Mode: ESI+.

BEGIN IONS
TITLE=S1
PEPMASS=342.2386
130.0863 100 C6H12NO2+
86.0969 42 C5H12N+
229.1544 24 C11H21N2O3+
185.1647 18 C10H21N2O+
183.1491 16 C10H19N2O+
211.1439 9 C11H19N2O2+
157.1334 7 C8H17N2O+
120.0809 6
84.0813 6 C5H10N+
87.0445 5 C4H7O2+
213.1596 5 C11H21N2O2+
129.1023 4
342.2390 4 precursor
102.0553 4
END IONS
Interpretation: [M+H]+ of C17H31N3O4; a weak lead is Leu-Ile-Pro, CCC(C)C(NC(=O)C(N)CC(C)C)C(=O)N1CCCC1C(=O)O or something close to it. Class: Carboxylic acids and derivatives. (p = 0.51). Elutes at 237 s.

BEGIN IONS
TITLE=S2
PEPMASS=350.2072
120.0809 100
86.0969 87 C5H12N+
233.1647 40 C14H21N2O+
129.1023 20
84.0813 17 C5H10N+
219.1491 9 C13H19N2O+
102.0553 8 C4H8NO2+
261.1595 8 C15H21N2O2+ (loss of C3H7NO2)
84.0450 7 C4H6NO+
201.1233 6 C9H17N2O3+
237.1232 6 C12H17N2O3+
116.0709 6 C5H10NO2+
110.0715 5 C5H8N3+
157.1335 5 C8H17N2O+
END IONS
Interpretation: [M+H]+ of C18H27N3O4; a weak lead is Phe-Ile-Ala, CCC(C)C(NC(=O)C(N)Cc1ccccc1)C(=O)NC(C)C(=O)O or something close to it. Class: Polypeptides. (p = 0.51). Elutes at 232 s.
Candidates for C18H27N3O4 [M+H]+, with the chance of each: 0.06 Phe-Ile-Ala, CCC(C)C(NC(=O)C(N)Cc1ccccc1)C(=O)NC(C)C(=O)O | 0.06 Leu-Phe-Ala, CC(C)CC(N)C(=O)NC(Cc1ccccc1)C(=O)NC(C)C(=O)O | 0.04 Ile-Phe-Ala, CCC(C)C(N)C(=O)NC(Cc1ccccc1)C(=O)NC(C)C(=O)O | 0.03 Phe-Ala-Ile, CCC(C)C(NC(=O)C(C)NC(=O)C(N)Cc1ccccc1)C(=O)O | 0.81 something else

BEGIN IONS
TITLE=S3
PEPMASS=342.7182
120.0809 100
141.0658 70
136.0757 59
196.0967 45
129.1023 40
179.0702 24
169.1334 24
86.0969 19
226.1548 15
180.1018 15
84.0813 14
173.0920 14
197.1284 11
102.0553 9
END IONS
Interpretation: Fragments with one fitting formula: 141.0658 C6H9N2O2+, 136.0757 C8H10NO+, 102.0553 C4H8NO2+, 86.0969 C5H12N+. Often a marker: 136.0757 (tyrosine immonium), 86.0969 (leucine or isoleucine immonium); isomers are possible. Formula: undetermined. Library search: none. Elutes at 258 s.

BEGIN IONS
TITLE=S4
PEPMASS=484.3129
86.0969 100 C5H12N+
169.0971 77 C8H13N2O2+
141.1022 51 C7H13N2O+
183.1492 46 C10H19N2O+
211.1440 44 C11H19N2O2+
129.1023 40
84.0813 37 C5H10N+
84.0449 29 C4H6NO+
161.0920 28 C6H13N2O3+
116.0709 27 C5H10NO2+
201.1233 26 C9H17N2O3+
268.1654 26 C13H22N3O3+
144.0655 23 C6H10NO3+
169.1334 22 C9H17N2O+
END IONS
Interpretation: Tentative composition C23H42N5O6+. Another ion of the same compound would help confirm this. (p = 0.81). Elutes at 242 s.

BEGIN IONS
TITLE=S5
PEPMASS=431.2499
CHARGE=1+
86.0969 100 C5H12N+
116.0709 30 C5H10NO2+
176.0917 26 C7H14NO4+
169.0971 24 C8H13N2O2+
201.1233 22 C9H17N2O3+
84.0449 21 C4H6NO+
215.1028 21 C9H15N2O4+
187.1077 19 C8H15N2O3+
129.1023 15
141.1022 14 C7H13N2O+
157.1335 14 C8H17N2O+
84.0813 14 C5H10N+
173.1285 13 C8H17N2O2+
197.1284 13 C10H17N2O2+
END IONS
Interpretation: C19H35N4O7+; most likely C19H34N4O7 as [M+H]+. No structure assigned. This scan alone may not settle the call. (p = 0.87). Elutes at 222 s.

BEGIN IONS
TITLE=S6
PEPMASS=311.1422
120.0810 100
164.0739 54 C6H14NO2S+
104.0533 16 C4H10NS+
147.0474 16 C6H11O2S+
86.0970 11 C5H12N+
203.1180 9 C12H15N2O+
129.1024 8
84.0814 7 C5H10N+
84.0450 6 C4H6NO+
116.0709 5 C5H10NO2+
311.1418 5 precursor
144.0656 4 C6H10NO3+
251.1212 4
103.0546 3
END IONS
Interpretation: Likely COC(=O)C(CCSC)NC(=O)C(N)Cc1ccccc1 or a close isomer (C15H22N2O3S, [M+H]+). Class: Carboxylic acids and derivatives. (p = 0.73). Elutes at 259 s.
Candidates for C15H22N2O3S [M+H]+, with the chance of each: 0.73 COC(=O)C(CCSC)NC(=O)C(N)Cc1ccccc1 | 0.27 something else

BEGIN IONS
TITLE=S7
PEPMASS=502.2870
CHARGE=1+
86.0970 100 C5H12N+
116.0708 40 C5H10NO2+
201.1233 33 C9H17N2O3+
84.0450 23 C4H6NO+
129.1023 22
215.1388 19 C10H19N2O3+
84.0813 18 C5H10N+
102.0553 16 C4H8NO2+
187.1077 15 C8H15N2O3+
185.1647 15 C10H21N2O+
229.1184 14 C10H17N2O4+
143.1179 14 C7H15N2O+
157.1335 12 C8H17N2O+
159.1128 12 C7H15N2O2+
END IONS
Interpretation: Tentative composition C22H40N5O8+. This spectrum alone may not be enough to confirm it. (p = 0.70). Elutes at 227 s.

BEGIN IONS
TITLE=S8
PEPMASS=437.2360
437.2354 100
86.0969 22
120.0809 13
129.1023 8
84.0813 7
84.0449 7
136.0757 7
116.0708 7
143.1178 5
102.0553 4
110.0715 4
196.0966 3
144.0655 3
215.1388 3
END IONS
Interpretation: Fragments with one fitting formula: 144.0655 C6H10NO3+, 143.1178 C7H15N2O+, 136.0757 C8H10NO+, 116.0708 C5H10NO2+, 110.0715 C5H8N3+, 102.0553 C4H8NO2+, 86.0969 C5H12N+. Often a marker: 136.0757 (tyrosine immonium), 110.0715 (histidine immonium), 86.0969 (leucine or isoleucine immonium); isomers are possible. Formula: undetermined. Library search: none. Elutes at 229 s.

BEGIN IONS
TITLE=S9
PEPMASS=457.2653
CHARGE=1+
86.0969 100 C5H12N+
183.1491 62 C10H19N2O+
229.1184 48 C10H17N2O4+
211.1440 46 C11H19N2O2+
116.0708 42 C5H10NO2+
84.0449 28 C4H6NO+
84.0813 28 C5H10N+
129.1023 25
169.0971 24 C8H13N2O2+
229.1538 23
213.1232 23 C10H17N2O3+
176.0917 20 C7H14NO4+
130.0863 19 C6H12NO2+
141.1022 17 C7H13N2O+
END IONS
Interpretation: Tentative composition C21H37N4O7+. This scan alone may not settle the call. (p = 0.80). Elutes at 231 s.

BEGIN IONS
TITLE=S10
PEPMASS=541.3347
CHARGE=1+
86.0970 100 C5H12N+
201.1233 41 C9H17N2O3+
136.0757 31 C8H10NO+
155.0815 21 C7H11N2O2+
84.0450 19 C4H6NO+
258.1447 17 C11H20N3O4+
116.0709 17 C5H10NO2+
143.1179 17 C7H15N2O+
127.0867 15 C6H11N2O+
84.0814 15 C5H10N+
129.1023 15
187.1077 14 C8H15N2O3+
101.0713 13 C4H9N2O+
171.1127 12 C8H15N2O2+
END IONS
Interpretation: Tentative composition C25H45N6O7+. This spectrum alone may not be enough to confirm it. (p = 0.76). Elutes at 255 s.

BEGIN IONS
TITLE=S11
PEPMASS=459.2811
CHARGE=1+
86.0969 100 C5H12N+
116.0708 42 C5H10NO2+
229.1183 33 C10H17N2O4+
185.1647 27 C10H21N2O+
84.0449 23 C4H6NO+
176.0916 21 C7H14NO4+
215.1026 21 C9H15N2O4+
229.1538 20
213.1595 18 C11H21N2O2+
84.0813 16 C5H10N+
247.1286 16 C10H19N2O5+
129.1022 15
89.0601 13 C4H9O2+
199.1803 12 C11H23N2O+
END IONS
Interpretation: Tentative composition C21H39N4O7+. (p = 0.54). Elutes at 239 s.

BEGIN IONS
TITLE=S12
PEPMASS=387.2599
86.0969 100 C5H12N+
143.1178 26 C7H15N2O+
217.1545 17 C10H21N2O3+
146.1175 15 C7H16NO2+
171.1127 13 C8H15N2O2+
116.0708 9 C5H10NO2+
129.1023 9
84.0449 9 C4H6NO+
130.0863 9 C6H12NO2+
84.0813 8 C5H10N+
157.1334 5 C8H17N2O+
197.1284 5 C10H17N2O2+
104.0709 5 C4H10NO2+
102.0553 4 C4H8NO2+
END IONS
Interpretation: C18H35N4O5+; most likely C18H34N4O5 as [M+H]+. No structure assigned. (p = 0.80). Elutes at 250 s.

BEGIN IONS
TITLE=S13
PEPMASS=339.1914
339.1912 100 precursor
324.1677 39 C16H24N2O5+•
251.1388 34 C13H19N2O3+ (loss of C4H8O2)
265.1544 9 C14H21N2O3+ (loss of C3H6O2)
309.1442 8 C15H21N2O5+ (loss of C2H6)
86.0969 3 C5H12N+
84.0813 3 C5H10N+
120.0809 2
293.1491 2 C15H21N2O4+ (loss of C2H6O)
129.1023 2
264.1464 2
84.0449 2 C4H6NO+
116.0708 1
203.1179 1
END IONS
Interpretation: Tentative composition C17H27N2O5+. (p = 0.79). Elutes at 220 s.

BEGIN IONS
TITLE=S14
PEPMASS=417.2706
86.0970 100 C5H12N+
173.1284 64 C8H17N2O2+
146.1175 48 C7H16NO2+
201.1233 34 C9H17N2O3+
217.1546 31 C10H21N2O3+
173.0923 27 C7H13N2O3+
145.0971 20 C6H13N2O2+
117.0548 11 C5H9O3+
84.0450 11 C4H6NO+
129.1023 11
245.1859 11 C12H25N2O3+
143.1179 11 C7H15N2O+
120.0809 10
84.0814 10 C5H10N+
END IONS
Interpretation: C19H37N4O6+; most likely C19H36N4O6 as [M+H]+. No structure assigned. (p = 0.81). Elutes at 258 s.

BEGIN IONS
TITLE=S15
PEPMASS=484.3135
169.1334 100 C9H17N2O+
197.1284 64 C10H17N2O2+
268.1653 53 C13H22N3O3+
146.1175 43 C7H16NO2+
86.0969 40 C5H12N+
339.2025 22 C16H27N4O4+
484.3135 13 precursor
84.0813 9 C5H10N+
217.1545 9 C10H21N2O3+
116.0708 9 C5H10NO2+
311.2073 8 C15H27N4O3+
120.0809 7
129.1023 7
84.0449 7 C4H6NO+
END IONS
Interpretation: C23H42N5O6+; most likely C23H41N5O6 as [M+H]+. No structure assigned. (p = 0.82). Elutes at 263 s.

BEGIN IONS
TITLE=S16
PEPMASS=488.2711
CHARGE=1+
86.0969 100 C5H12N+
129.1023 39
116.0708 32 C5H10NO2+
84.0449 25 C4H6NO+
187.1439 24 C9H19N2O2+
215.1387 24 C10H19N2O3+
84.0813 23 C5H10N+
102.0553 20 C4H8NO2+
143.1178 18 C7H15N2O+
144.0655 18 C6H10NO3+
161.0919 18 C6H13N2O3+
201.1231 16 C9H17N2O3+
130.0863 14 C6H12NO2+
159.1127 12 C7H15N2O2+
END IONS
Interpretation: Tentative composition C21H38N5O8+. This spectrum alone may not be enough to confirm it. (p = 0.58). Elutes at 223 s.

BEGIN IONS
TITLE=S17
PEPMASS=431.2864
86.0969 100 C5H12N+
187.1440 65 C9H19N2O2+
215.1388 45 C10H19N2O3+
217.1545 31 C10H21N2O3+
155.0814 17 C7H11N2O2+
201.1233 11 C9H17N2O3+
187.1084 9 C8H15N2O3+
146.1175 9 C7H16NO2+
116.0708 8 C5H10NO2+
101.0713 8 C4H9N2O+
84.0449 8 C4H6NO+
143.1178 8 C7H15N2O+
120.0809 7
129.1023 7
END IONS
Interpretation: C20H39N4O6+; most likely C20H38N4O6 as [M+H]+. No structure assigned. This scan alone may not settle the call. (p = 0.88). Elutes at 258 s.

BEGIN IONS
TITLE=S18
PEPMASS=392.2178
169.1334 100 C9H17N2O+
293.1493 84 C15H21N2O4+ (loss of C5H9NO)
86.0969 75 C5H12N+
197.1284 48 C10H17N2O2+
201.1233 43 C9H17N2O3+
196.0967 42 C10H14NO3+
84.0813 34 C5H10N+
129.1023 31
136.0757 29 C8H10NO+
84.0449 28 C4H6NO+
116.0708 25 C5H10NO2+
110.0715 25 C5H8N3+
164.0738 25
120.0809 23
END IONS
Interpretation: [M+H]+ of C20H29N3O5; a weak lead is Ile-Pro-Tyr, CCC(C)C(N)C(=O)N1CCCC1C(=O)NC(Cc1ccc(O)cc1)C(=O)O or something close to it. This scan alone may not settle the call. (p = 0.51). Elutes at 223 s.
Candidates for C20H29N3O5 [M+H]+, with the chance of each: 0.15 Ile-Pro-Tyr, CCC(C)C(N)C(=O)N1CCCC1C(=O)NC(Cc1ccc(O)cc1)C(=O)O | 0.15 Leu-Pro-Tyr, CC(C)CC(N)C(=O)N1CCCC1C(=O)NC(Cc1ccc(O)cc1)C(=O)O | 0.70 something else

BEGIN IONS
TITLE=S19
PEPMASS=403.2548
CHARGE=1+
86.0969 100 C5H12N+
173.1284 25 C8H17N2O2+
84.0813 18 C5H10N+
201.1232 16 C9H17N2O3+
129.1023 15
203.1389 14 C9H19N2O3+
143.1178 13 C7H15N2O+
146.1175 12 C7H16NO2+
84.0449 11 C4H6NO+
102.0553 11 C4H8NO2+
116.0708 10 C5H10NO2+
120.0808 9
110.0715 6 C5H8N3+
215.1388 6 C10H19N2O3+
END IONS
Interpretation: Tentative composition C18H35N4O6+. (p = 0.60). Elutes at 221 s.

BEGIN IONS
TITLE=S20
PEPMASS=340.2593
322.2487 100 C18H32N3O2+ (loss of H2O)
340.2584 79 precursor
209.1647 64 C12H21N2O+
243.1701 32 C12H23N2O3+ (loss of C6H11N)
114.0915 29 C6H12NO+
96.0812 29 C6H10N+
227.1752 27 C12H23N2O2+
325.1709 22
252.1420 18
86.0969 17 C5H12N+
113.1076 14 C6H13N2+
120.0809 14
84.0813 10 C5H10N+
130.0863 9 C6H12NO2+
END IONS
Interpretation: Tentatively O=C1CCCCCNC(=O)CCCCCNC(=O)CCCCCN1 (C18H33N3O3, [M+H]+). Class: Lactams. (p = 0.70). Elutes at 220 s.
Candidates for C18H33N3O3 [M+H]+, with the chance of each: 0.70 O=C1CCCCCNC(=O)CCCCCNC(=O)CCCCCN1 | 0.30 something else

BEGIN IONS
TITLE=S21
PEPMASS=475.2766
86.0969 100 C5H12N+
215.1389 62 C10H19N2O3+
176.0917 43 C7H14NO4+
173.1284 25 C8H17N2O2+
116.0708 23 C5H10NO2+
243.1337 23 C11H19N2O4+
84.0449 20 C4H6NO+
144.0655 19 C6H10NO3+
84.0813 18 C5H10N+
201.1233 17 C9H17N2O3+
129.1023 16
120.0808 14
187.1439 14 C9H19N2O2+
475.2702 13
END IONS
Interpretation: Tentative composition C21H39N4O8+. Another ion of the same compound would help confirm this. (p = 0.69). Elutes at 249 s.

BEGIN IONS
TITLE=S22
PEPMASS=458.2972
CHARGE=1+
86.0969 100 C5H12N+
143.1178 24 C7H15N2O+
185.1283 15 C9H17N2O2+
284.1965 13 C14H26N3O3+
171.1127 13 C8H15N2O2+
157.1334 12 C8H17N2O+
136.0757 10 C8H10NO+
104.0709 9 C4H10NO2+
175.1076 8 C7H15N2O3+
116.0708 8 C5H10NO2+
129.1023 8
84.0449 7 C4H6NO+
84.0813 7 C5H10N+
186.1234 5 C8H16N3O2+
END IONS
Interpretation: Tentative composition C21H40N5O6+. (p = 0.51). Elutes at 246 s.

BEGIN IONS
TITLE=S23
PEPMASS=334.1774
127.0866 100 C6H11N2O+
164.0737 81
143.1178 71 C7H15N2O+
86.0969 48 C5H12N+
155.0813 45 C7H11N2O2+
104.0531 40
147.0473 33
235.1073 27 C12H15N2O3+ (loss of C5H9NO)
120.0809 23
175.0864 15 C10H11N2O+
180.1017 12 C10H14NO2+
277.1544 12 C15H21N2O3+ (loss of C2H3NO)
116.0708 8 C5H10NO2+
171.1125 8 C8H15N2O2+
END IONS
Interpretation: Tentative composition C17H24N3O4+. (p = 0.68). Elutes at 236 s.
Candidates for C17H23N3O4 [M+H]+, with the chance of each: 0.12 COC(=O)C(Cc1ccccc1)NC(=O)C1CCCN1C(=O)CN (in silico) | 0.88 something else

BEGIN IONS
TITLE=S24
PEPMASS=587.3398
86.0970 100 C5H12N+
116.0709 50 C5H10NO2+
84.0450 31 C4H6NO+
215.1390 27 C10H19N2O3+
129.1024 26
84.0814 24 C5H10N+
161.0921 16 C6H13N2O3+
144.0656 16 C6H10NO3+
102.0554 16 C4H8NO2+
243.1339 15 C11H19N2O4+
101.0714 15 C4H9N2O+
183.1128 15 C9H15N2O2+
201.0870 14 C8H13N2O4+
201.1234 14 C9H17N2O3+
END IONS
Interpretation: Tentative composition C26H47N6O9+. Another ion of the same compound would help confirm this. (p = 0.66). Elutes at 256 s.

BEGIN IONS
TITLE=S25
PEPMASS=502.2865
86.0969 100 C5H12N+
116.0708 68 C5H10NO2+
84.0449 32 C4H6NO+
129.1023 31
215.1388 26 C10H19N2O3+
146.1175 22 C7H16NO2+
102.0553 21 C4H8NO2+
286.1412 21 C14H22O6+•
201.1233 17 C9H17N2O3+
84.0813 17 C5H10N+
243.1338 15 C11H19N2O4+
155.0815 14 C7H11N2O2+
136.0757 14 C8H10NO+
143.1178 13 C7H15N2O+
END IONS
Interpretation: C22H40N5O8+; most likely C22H39N5O8 as [M+H]+. No structure assigned. This scan alone may not settle the call. (p = 0.87). Elutes at 254 s.

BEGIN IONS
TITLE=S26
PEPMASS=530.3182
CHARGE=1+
86.0969 100 C5H12N+
84.0813 50 C5H10N+
129.1023 48
116.0708 41 C5H10NO2+
229.1544 40 C11H21N2O3+
84.0449 30 C4H6NO+
161.0920 25 C6H13N2O3+
144.0655 24 C6H10NO3+
257.1493 22 C12H21N2O4+
211.1440 19 C11H19N2O2+
197.1284 19 C10H17N2O2+
215.1388 17 C10H19N2O3+
102.0553 15 C4H8NO2+
201.1232 14 C9H17N2O3+
END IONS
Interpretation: Tentative composition C24H44N5O8+. This scan alone may not settle the call. (p = 0.76). Elutes at 245 s.

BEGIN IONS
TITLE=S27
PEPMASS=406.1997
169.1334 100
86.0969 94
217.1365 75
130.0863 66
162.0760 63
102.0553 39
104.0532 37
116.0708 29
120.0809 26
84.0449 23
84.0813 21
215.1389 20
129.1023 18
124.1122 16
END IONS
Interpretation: Fragments with one fitting formula: 169.1334 C9H17N2O+, 162.0760 C6H12NO4+, 130.0863 C6H12NO2+, 124.1122 C8H14N+, 116.0708 C5H10NO2+, 102.0553 C4H8NO2+, 86.0969 C5H12N+. Often a marker: 86.0969 (leucine or isoleucine immonium); isomers are possible. Formula: undetermined. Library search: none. Elutes at 232 s.

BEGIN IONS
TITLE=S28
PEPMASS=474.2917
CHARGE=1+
86.0969 100 C5H12N+
129.1023 50
240.1341 28 C11H18N3O3+
187.1440 27 C9H19N2O2+
84.0450 23 C4H6NO+
84.0813 23 C5H10N+
116.0708 20 C5H10NO2+
173.1284 19 C8H17N2O2+
161.0920 19 C6H13N2O3+
258.1447 18 C11H20N3O4+
144.0655 17 C6H10NO3+
215.1389 16 C10H19N2O3+
157.0972 14 C7H13N2O2+
102.0553 14 C4H8NO2+
END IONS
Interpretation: Tentative composition C21H40N5O7+. This spectrum alone may not be enough to confirm it. (p = 0.70). Elutes at 229 s.

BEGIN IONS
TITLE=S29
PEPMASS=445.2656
86.0969 100 C5H12N+
215.1388 34 C10H19N2O3+
197.1284 21 C10H17N2O2+
116.0708 19 C5H10NO2+
243.1335 15 C11H19N2O4+
185.1647 13 C10H21N2O+
84.0449 13 C4H6NO+
203.1389 13 C9H19N2O3+
225.1231 13 C11H17N2O3+
162.0760 13 C6H12NO4+
183.1127 12 C9H15N2O2+
84.0813 12 C5H10N+
102.0553 10 C4H8NO2+
129.1023 10
END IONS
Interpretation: C20H37N4O7+; most likely C20H36N4O7 as [M+H]+. No structure assigned. (p = 0.81). Elutes at 232 s.

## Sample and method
Study organism: Lingulodinium
MS platform: Q Exactive
Run details: setting: coastal pier, red tide bloom; method: positive mode; material: seawater dissolved organic matter (PPL extracted)
Dataset: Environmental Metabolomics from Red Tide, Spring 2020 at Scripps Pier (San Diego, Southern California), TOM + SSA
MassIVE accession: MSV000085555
